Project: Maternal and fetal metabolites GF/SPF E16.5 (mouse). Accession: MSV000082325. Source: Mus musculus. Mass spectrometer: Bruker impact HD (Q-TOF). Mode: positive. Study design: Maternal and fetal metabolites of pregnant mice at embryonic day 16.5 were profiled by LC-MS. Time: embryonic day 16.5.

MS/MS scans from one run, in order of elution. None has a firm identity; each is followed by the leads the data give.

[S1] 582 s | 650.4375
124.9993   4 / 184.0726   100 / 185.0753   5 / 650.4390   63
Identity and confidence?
Fragment formulas: 184.0726 C5H15NO4P+, 124.9993 C2H6O4P+. A weak lead: PC 25:1;O, C33H64NO9P, [M+H]+.

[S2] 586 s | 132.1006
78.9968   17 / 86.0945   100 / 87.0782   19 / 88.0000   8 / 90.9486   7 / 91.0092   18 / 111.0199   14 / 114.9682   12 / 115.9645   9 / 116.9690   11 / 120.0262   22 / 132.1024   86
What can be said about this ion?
Neutral losses: CH3NO to 87.0782, CH2O2 to 86.0945.

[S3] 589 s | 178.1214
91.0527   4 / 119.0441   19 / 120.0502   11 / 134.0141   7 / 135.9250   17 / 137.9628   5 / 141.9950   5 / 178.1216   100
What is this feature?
Ion formula probably C11H16NO+. A better scan would help confirm this.

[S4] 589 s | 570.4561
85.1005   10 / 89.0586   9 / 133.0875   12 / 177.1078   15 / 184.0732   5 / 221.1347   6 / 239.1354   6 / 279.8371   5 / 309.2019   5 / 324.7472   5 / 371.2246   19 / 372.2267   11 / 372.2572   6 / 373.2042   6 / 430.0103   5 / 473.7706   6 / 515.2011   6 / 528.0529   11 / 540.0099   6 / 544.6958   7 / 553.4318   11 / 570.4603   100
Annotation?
Fragment formulas: 553.4318 C29H61O9+, 371.2246 C16H35O9+, 89.0586 C4H9O2+, 85.1005 C6H13+. Ion formula probably C29H64NO9+.

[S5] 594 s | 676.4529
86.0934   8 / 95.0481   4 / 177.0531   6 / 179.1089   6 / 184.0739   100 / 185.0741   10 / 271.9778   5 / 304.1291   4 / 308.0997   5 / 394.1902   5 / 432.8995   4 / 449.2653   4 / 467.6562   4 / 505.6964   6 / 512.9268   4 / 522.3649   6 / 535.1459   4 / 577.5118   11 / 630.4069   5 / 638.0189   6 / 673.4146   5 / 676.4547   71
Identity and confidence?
Fragments: 630.4069 C33H61NO8P+, 177.0531 C10H9O3+. Ion formula probably C35H67NO9P+. Class: Glycerophospholipids.

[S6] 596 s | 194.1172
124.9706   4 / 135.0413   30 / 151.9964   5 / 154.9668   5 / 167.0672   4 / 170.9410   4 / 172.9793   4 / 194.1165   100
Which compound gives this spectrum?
Ion formula probably C11H16NO2+.

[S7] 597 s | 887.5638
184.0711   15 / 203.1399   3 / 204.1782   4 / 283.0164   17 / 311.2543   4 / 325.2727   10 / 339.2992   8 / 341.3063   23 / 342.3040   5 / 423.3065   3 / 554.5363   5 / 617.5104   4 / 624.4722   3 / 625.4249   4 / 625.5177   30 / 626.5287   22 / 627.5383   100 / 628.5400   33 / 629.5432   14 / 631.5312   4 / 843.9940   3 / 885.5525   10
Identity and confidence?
Assigned ions: 341.3063 C21H41O3+, 325.2727 C20H37O3+, 283.0164 C15H8O4P+. Ion formula probably C47H84O13P+.

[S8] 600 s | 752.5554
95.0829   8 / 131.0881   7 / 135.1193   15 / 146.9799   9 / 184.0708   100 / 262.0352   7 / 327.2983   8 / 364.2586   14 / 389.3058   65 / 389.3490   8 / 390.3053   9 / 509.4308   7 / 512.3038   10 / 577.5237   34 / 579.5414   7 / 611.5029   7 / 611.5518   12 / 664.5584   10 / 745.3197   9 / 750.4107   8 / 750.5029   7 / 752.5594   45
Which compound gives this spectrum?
Fragment formulas: 611.5518 C38H76O3P+, 389.3058 C25H41O3+, 364.2586 C18H39NO4P+. Ion formula probably C43H79NO7P+. Class: Glycerophospholipids.

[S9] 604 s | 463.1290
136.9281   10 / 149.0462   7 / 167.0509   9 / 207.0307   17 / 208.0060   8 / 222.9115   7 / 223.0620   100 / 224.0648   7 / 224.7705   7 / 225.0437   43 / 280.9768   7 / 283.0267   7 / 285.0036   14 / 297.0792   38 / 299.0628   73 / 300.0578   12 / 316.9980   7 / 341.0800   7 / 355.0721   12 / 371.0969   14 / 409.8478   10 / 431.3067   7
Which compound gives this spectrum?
Ion formula probably C23H22F3N2O3S+.

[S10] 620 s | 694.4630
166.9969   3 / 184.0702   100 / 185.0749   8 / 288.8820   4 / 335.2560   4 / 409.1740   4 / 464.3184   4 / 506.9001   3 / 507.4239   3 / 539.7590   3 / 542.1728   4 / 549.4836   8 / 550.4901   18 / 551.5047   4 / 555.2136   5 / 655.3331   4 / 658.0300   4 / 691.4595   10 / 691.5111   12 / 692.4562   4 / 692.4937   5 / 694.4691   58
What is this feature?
Ion formula probably C35H69NO10P+.

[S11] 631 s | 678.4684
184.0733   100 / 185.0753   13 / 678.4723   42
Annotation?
Probably PC 27:1;O, C35H68NO9P, as [M+H]+.

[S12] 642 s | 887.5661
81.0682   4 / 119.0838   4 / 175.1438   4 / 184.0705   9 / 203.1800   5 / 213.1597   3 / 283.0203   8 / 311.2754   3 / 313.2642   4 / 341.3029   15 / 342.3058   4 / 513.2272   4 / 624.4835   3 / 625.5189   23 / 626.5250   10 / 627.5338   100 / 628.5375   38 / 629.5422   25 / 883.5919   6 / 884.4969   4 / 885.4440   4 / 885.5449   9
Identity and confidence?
Main product ions: 627.5338 C41H71O4+, 341.3029 C21H41O3+. Likely formula C47H83O13P ([M+H]+, ion C47H84O13P+). Class: Glycerophospholipids.

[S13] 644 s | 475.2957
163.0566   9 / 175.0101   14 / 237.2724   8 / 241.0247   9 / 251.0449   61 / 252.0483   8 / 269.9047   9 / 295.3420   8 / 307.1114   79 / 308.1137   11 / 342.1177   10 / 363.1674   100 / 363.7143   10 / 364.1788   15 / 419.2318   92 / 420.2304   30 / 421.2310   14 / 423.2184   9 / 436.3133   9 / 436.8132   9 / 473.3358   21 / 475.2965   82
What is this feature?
Neutral losses: C4H8 to 419.2318. Ion formula probably C28H44O4P+. A better scan would help confirm this.

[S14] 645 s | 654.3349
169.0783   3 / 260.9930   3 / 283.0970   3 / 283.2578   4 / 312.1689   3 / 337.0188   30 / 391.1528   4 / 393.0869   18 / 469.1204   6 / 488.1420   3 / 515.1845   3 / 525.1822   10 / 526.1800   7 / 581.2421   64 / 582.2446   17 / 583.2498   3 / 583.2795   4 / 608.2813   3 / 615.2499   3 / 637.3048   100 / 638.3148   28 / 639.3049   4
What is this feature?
Neutral losses: NH3 to 637.3048. Ion formula probably C33H54NO8P2+. This spectrum alone may not be enough to confirm it.
Ranked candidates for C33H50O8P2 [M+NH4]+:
CC(C)(C)c1ccc(OP2(=O)OCC3(CO2)COP(=O)(Oc2ccc(C(C)(C)C)cc2C(C)(C)C)OC3)c(C(C)(C)C)c1, p=0.25
none of these, p=0.75

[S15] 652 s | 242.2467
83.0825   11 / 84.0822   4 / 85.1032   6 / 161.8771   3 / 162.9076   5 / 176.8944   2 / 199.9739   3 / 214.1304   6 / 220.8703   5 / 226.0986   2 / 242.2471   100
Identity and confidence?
Ion formula probably C15H32NO+. A better scan would help confirm this.
